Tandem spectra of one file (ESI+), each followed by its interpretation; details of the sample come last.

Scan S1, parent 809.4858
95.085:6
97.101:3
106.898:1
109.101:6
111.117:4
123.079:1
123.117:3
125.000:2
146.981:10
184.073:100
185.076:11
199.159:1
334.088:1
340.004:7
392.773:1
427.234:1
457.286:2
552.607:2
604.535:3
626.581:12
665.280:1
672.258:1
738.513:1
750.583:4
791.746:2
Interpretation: Fragments with one fitting formula: 109.101 C8H13+, 95.085 C7H11+. No confident formula. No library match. Eluted at 67.9 min.

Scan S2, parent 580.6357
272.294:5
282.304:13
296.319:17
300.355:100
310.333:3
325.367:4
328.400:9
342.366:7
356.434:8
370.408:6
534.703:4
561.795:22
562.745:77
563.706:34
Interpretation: Composition C39H82NO+; not identified further. This scan alone may not settle the call. Eluted at 67.9 min.

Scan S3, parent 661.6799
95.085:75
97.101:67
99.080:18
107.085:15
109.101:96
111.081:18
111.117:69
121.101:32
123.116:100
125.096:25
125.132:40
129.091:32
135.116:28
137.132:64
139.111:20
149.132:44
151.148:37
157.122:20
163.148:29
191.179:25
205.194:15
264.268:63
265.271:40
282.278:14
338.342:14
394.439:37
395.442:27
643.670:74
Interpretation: Neutral losses: H2O to 643.670. Ranked ion formulas (unconfirmed): C45H89O2+ (82% of fragment height). Top candidate: [M+H]+ of C45H88O2. Under C45H89O2+: main product ions: 643.670 C45H87O+, 205.194 C15H25+, 191.179 C14H23+, 163.148 C12H19+, 157.122 C9H17O2+, 151.148 C11H19+, 149.132 C11H17+, 139.111 C9H15O+, 137.132 C10H17+, 135.116 C10H15+, 129.091 C7H13O2+, 125.132 C9H17+, 125.096 C8H13O+, 123.116 C9H15+, 121.101 C9H13+, 111.117 C8H15+, 111.081 C7H11O+, 109.101 C8H13+, 107.085 C8H11+, 99.080 C6H11O+, 97.101 C7H13+, 95.085 C7H11+. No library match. Eluted at 68.0 min.

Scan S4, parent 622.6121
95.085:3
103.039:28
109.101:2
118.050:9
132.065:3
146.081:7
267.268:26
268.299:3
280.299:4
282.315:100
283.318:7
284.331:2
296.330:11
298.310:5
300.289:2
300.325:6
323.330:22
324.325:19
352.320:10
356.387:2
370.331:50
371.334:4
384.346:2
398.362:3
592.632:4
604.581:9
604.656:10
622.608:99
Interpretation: Tentative composition C40H80NO3+. This scan alone may not settle the call. Eluted at 68.5 min.
Peaks: 622.608 = C40H80NO3+ (precursor); 370.331 = C22H44NO3+; 352.320 = C22H42NO2+; 324.325 = C21H42NO+; 323.330 = C22H43O+; 300.325 = C19H42NO+; 298.310 = C19H40NO+; 296.330 = C20H42N+; 282.315 = C19H40N+; 267.268 = C18H35O+; 146.081 = C6H12NO3+; 118.050 = C4H8NO3+; 103.039 = C4H7O3+

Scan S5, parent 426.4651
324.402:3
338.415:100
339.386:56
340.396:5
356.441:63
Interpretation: Tentative composition C28H60NO+. Eluted at 67.5 min.

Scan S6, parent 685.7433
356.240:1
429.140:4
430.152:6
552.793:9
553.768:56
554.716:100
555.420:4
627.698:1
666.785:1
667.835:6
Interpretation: Reads as inorganic or metal-containing ion. Eluted at 67.6 min.

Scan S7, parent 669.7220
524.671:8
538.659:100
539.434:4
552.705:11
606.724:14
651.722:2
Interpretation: Reads as inorganic or metal-containing ion. This scan alone may not settle the call. Eluted at 67.2 min.

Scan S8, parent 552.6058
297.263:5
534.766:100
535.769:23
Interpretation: Reads as inorganic or metal-containing ion. Eluted at 68.3 min.

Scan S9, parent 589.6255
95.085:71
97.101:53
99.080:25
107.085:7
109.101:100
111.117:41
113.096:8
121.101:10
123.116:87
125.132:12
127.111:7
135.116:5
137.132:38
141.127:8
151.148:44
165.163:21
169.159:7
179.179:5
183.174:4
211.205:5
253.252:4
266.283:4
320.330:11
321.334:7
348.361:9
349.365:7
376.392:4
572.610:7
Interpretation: Tentative composition C41H81O+. Eluted at 68.5 min.
Peaks: 211.205 = C14H27O+; 179.179 = C13H23+; 169.159 = C11H21O+; 165.163 = C12H21+; 151.148 = C11H19+; 141.127 = C9H17O+; 137.132 = C10H17+; 135.116 = C10H15+; 127.111 = C8H15O+; 125.132 = C9H17+; 123.116 = C9H15+; 121.101 = C9H13+; 113.096 = C7H13O+; 111.117 = C8H15+; 109.101 = C8H13+; 107.085 = C8H11+; 99.080 = C6H11O+; 97.101 = C7H13+; 95.085 = C7H11+

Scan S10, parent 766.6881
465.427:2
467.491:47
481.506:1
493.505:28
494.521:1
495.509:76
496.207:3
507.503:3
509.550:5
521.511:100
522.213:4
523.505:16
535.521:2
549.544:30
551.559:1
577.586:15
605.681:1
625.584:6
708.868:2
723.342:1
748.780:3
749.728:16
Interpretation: Composition C47H92NO6+; not identified further. This scan alone may not settle the call. Eluted at 68.2 min.

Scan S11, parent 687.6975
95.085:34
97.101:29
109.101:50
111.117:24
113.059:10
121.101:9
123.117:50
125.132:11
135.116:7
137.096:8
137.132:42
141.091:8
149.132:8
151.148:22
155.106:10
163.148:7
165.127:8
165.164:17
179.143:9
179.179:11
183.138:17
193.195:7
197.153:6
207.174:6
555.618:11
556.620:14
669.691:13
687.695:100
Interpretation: Ranked ion formulas (unconfirmed): C47H91O2+ (92% of fragment height). Under C47H91O2+: fragment formulas: 669.691 C47H89O+, 207.174 C14H23O+, 197.153 C12H21O2+, 193.195 C14H25+, 183.138 C11H19O2+, 179.179 C13H23+, 179.143 C12H19O+, 165.164 C12H21+, 165.127 C11H17O+, 163.148 C12H19+, 155.106 C9H15O2+, 151.148 C11H19+, 149.132 C11H17+, 141.091 C8H13O2+, 137.132 C10H17+, 137.096 C9H13O+, 135.116 C10H15+, 125.132 C9H17+, 123.117 C9H15+, 121.101 C9H13+, 113.059 C6H9O2+, 111.117 C8H15+, 109.101 C8H13+, 97.101 C7H13+, 95.085 C7H11+. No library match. Eluted at 68.4 min.

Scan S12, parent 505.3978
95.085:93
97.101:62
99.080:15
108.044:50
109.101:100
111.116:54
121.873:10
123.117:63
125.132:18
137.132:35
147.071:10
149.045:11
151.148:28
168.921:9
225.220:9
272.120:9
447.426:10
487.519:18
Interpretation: Ranked ion formulas (unconfirmed): C30H53N2O4+ (76% of fragment height). Top candidate: [M+H]+ of C30H52N2O4. Under C30H53N2O4+: assigned ions: 225.220 C15H29O+, 151.148 C11H19+, 137.132 C10H17+, 125.132 C9H17+, 123.117 C9H15+, 111.116 C8H15+, 109.101 C8H13+, 108.044 C6H6NO+, 99.080 C6H11O+, 97.101 C7H13+, 95.085 C7H11+. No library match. Eluted at 68.2 min.

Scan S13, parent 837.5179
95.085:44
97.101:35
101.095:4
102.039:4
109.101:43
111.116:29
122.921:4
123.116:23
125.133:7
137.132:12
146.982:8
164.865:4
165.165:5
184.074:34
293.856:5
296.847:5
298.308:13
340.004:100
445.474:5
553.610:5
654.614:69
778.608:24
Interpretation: Fragments with one fitting formula: 137.132 C10H17+, 123.116 C9H15+, 111.116 C8H15+, 109.101 C8H13+, 97.101 C7H13+, 95.085 C7H11+. No confident formula. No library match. Eluted at 68.1 min.

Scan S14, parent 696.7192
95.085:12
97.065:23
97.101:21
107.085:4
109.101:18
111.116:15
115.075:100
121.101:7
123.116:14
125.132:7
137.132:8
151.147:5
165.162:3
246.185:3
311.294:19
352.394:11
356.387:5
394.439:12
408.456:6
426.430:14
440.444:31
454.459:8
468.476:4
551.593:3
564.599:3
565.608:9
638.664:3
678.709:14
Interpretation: Neutral losses: H2O to 678.709. Ranked ion formulas (unconfirmed): C45H94NO3+ (96% of fragment height). Top candidate: [M+H]+ of C45H93NO3. Under C45H94NO3+: peaks explained: 678.709 C45H92NO2+, 468.476 C30H62NO2+, 454.459 C29H60NO2+, 440.444 C28H58NO2+, 426.430 C27H56NO2+, 408.456 C28H58N+, 394.439 C27H56N+, 356.387 C23H50NO+, 352.394 C24H50N+, 311.294 C20H39O2+, 151.147 C11H19+, 137.132 C10H17+, 125.132 C9H17+, 123.116 C9H15+, 121.101 C9H13+, 115.075 C6H11O2+, 111.116 C8H15+, 109.101 C8H13+, 97.101 C7H13+, 97.065 C6H9O+, 95.085 C7H11+. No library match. Eluted at 67.7 min.

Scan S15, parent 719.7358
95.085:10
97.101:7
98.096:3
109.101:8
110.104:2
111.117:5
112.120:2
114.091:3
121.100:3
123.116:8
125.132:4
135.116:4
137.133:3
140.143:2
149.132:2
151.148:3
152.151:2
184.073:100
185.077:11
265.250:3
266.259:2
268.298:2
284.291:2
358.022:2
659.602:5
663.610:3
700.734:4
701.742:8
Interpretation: Fragments with one fitting formula: 123.116 C9H15+, 111.117 C8H15+, 109.101 C8H13+, 97.101 C7H13+, 95.085 C7H11+. No confident formula. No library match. Eluted at 68.0 min.

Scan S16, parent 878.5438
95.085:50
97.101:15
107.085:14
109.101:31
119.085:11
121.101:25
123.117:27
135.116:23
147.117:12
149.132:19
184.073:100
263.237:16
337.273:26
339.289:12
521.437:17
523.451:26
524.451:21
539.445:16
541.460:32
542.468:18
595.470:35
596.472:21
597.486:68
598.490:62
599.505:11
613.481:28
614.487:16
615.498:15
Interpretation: Fragments with one fitting formula: 149.132 C11H17+, 147.117 C11H15+, 135.116 C10H15+, 123.117 C9H15+, 121.101 C9H13+, 119.085 C9H11+, 109.101 C8H13+, 107.085 C8H11+, 97.101 C7H13+, 95.085 C7H11+. No confident formula. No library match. Eluted at 68.2 min.

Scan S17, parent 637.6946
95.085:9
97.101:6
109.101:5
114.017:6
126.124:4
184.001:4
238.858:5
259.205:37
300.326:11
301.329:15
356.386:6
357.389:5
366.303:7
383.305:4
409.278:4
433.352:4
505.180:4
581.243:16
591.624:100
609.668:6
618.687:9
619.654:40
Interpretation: Fragments with one fitting formula: 114.017 C4H4NO3+, 109.101 C8H13+, 97.101 C7H13+, 95.085 C7H11+. No confident formula. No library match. Eluted at 68.3 min.

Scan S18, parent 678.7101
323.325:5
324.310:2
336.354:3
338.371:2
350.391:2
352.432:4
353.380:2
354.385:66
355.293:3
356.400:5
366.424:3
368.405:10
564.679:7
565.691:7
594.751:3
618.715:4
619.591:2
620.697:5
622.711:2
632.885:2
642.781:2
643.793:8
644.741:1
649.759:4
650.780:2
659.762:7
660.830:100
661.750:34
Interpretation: Composition C45H92NO2+; not identified further. This scan alone may not settle the call. Eluted at 68.6 min.

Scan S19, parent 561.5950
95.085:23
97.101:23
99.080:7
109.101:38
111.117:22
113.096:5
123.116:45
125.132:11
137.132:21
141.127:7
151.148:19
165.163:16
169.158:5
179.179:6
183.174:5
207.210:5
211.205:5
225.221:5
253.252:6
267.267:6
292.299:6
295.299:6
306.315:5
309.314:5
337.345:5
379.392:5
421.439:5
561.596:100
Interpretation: Tentative composition C39H77O+. Eluted at 67.3 min.
Possible structures for C39H76O [M+H]+ (probability): nonatriacont-30-en-2-one, CCCCCCCCC=CCCCCCCCCCCCCCCCCCCCCCCCCCCCC(C)=O: 35%; other: 65%
Peaks: 561.596 = C39H77O+ (precursor); 421.439 = C29H57O+; 379.392 = C26H51O+; 337.345 = C23H45O+; 309.314 = C21H41O+; 295.299 = C20H39O+; 267.267 = C18H35O+; 253.252 = C17H33O+; 225.221 = C15H29O+; 211.205 = C14H27O+; 207.210 = C15H27+; 183.174 = C12H23O+; 179.179 = C13H23+; 169.158 = C11H21O+; 165.163 = C12H21+; 151.148 = C11H19+; 141.127 = C9H17O+; 137.132 = C10H17+; 125.132 = C9H17+; 123.116 = C9H15+; 113.096 = C7H13O+; 111.117 = C8H15+; 109.101 = C8H13+; 99.080 = C6H11O+; 97.101 = C7H13+; 95.085 = C7H11+

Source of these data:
Sample origin: Homo sapiens
Instrument: LTQ Orbitrap Velos
Method: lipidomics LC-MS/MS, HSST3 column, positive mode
Time: 24 h
Material: primary lung fibroblasts
Treatment: mock infection (control)
Dataset: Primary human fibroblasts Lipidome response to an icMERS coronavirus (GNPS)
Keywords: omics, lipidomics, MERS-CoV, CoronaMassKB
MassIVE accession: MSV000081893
